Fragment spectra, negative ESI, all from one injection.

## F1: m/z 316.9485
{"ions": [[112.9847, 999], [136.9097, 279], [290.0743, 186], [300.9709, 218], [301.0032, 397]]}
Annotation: Likely inorganic or metal-containing ion. Confidence 0.65. The spectrum may be mixed. Retention 2.8 min. Collision energy 40.

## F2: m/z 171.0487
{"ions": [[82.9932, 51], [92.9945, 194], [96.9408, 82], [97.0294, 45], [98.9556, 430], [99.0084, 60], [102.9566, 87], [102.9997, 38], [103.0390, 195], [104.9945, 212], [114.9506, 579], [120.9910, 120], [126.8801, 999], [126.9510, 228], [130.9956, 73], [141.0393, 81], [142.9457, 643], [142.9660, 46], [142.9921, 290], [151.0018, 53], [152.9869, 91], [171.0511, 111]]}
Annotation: Formula: undetermined. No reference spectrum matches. The spectrum may be mixed. Retention 2.8 min. Collision energy 40.

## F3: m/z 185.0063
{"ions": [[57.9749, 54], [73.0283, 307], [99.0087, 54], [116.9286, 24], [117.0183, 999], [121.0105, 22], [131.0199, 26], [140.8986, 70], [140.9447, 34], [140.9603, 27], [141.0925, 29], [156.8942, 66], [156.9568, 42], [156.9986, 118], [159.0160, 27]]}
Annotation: Formula: undetermined. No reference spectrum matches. Retention 2.8 min. Collision energy 40.

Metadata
Source: Triticum aestivum
Mass spectrometer: Thermo Q Exactive HF-X Orbitrap
Run details: material: grain; method: negative polarity, C18; strain: Zhengmai 7698; extract: 80% methanol; sample source: wheat grains; cultivar: ZM7698
Study: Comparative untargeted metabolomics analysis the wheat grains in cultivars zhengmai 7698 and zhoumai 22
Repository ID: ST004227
